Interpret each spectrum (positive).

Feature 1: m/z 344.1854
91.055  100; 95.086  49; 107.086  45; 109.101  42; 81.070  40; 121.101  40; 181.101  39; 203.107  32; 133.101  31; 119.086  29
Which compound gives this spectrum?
Tentative composition C20H26NO4+. Confidence 0.84. RT = 9.3 min.
Peak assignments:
- m/z 203.107 C13H15O2+
- m/z 181.101 C14H13+
- m/z 119.086 C9H11+
- m/z 109.101 C8H13+
- m/z 107.086 C8H11+
- m/z 95.086 C7H11+
- m/z 91.055 C7H7+
- m/z 81.070 C6H9+

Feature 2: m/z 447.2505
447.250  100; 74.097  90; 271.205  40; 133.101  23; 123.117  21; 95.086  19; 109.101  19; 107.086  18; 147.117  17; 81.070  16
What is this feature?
By mass alone: 109.101 C8H13+, 107.086 C8H11+, 95.086 C7H11+, 81.070 C6H9+, 74.097 C4H12N+. RT = 9.3 min

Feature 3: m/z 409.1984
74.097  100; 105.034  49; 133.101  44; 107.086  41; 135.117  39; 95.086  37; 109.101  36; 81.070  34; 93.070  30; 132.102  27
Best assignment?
By mass alone: 132.102 C6H14NO2+, 109.101 C8H13+, 107.086 C8H11+, 95.086 C7H11+, 93.070 C7H9+, 81.070 C6H9+. RT = 9.3 min

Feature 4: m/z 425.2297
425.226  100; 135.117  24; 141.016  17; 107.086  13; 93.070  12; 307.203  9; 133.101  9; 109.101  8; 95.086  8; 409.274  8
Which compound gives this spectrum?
By mass alone: 109.101 C8H13+, 107.086 C8H11+, 95.086 C7H11+, 93.070 C7H9+. RT = 9.3 min

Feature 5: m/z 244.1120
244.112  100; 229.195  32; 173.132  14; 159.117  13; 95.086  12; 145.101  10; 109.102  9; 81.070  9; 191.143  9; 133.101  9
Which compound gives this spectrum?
By mass alone: 109.102 C8H13+, 95.086 C7H11+, 81.070 C6H9+. RT = 9.3 min

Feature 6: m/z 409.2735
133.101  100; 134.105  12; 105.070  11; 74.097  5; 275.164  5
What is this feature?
Tentative composition C27H37O3+. Confidence 0.88. RT = 9.3 min.
Peak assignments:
- m/z 275.164 C17H23O3+
- m/z 105.070 C8H9+

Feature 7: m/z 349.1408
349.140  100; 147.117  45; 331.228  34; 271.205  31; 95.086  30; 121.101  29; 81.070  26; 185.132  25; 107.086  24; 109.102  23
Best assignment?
Tentative composition C20H22NaO4+. This ion alone may not settle the call. Confidence 0.82. RT = 9.3 min.
Peak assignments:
- m/z 349.140 precursor
- m/z 185.132 C14H17+
- m/z 109.102 C8H13+
- m/z 107.086 C8H11+
- m/z 95.086 C7H11+
- m/z 81.070 C6H9+

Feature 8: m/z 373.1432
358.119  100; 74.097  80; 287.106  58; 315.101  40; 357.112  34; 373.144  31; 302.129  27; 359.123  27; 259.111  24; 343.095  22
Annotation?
Tentative composition C24H21O4+. RT = 9.2 min

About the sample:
Source given for the study: environmental samples
Instrument: Q Exactive HF
Preparation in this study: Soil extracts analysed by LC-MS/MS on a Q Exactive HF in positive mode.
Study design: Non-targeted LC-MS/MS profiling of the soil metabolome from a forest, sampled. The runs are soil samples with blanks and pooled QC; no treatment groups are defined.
Material: forest soil
Setting: forest
Method: positive mode LC-MS/MS, Q Exactive HF
Data set: Tuebingen Forest Soil Meta-Metabolome
Tags: Soil, Meta-Metabolome
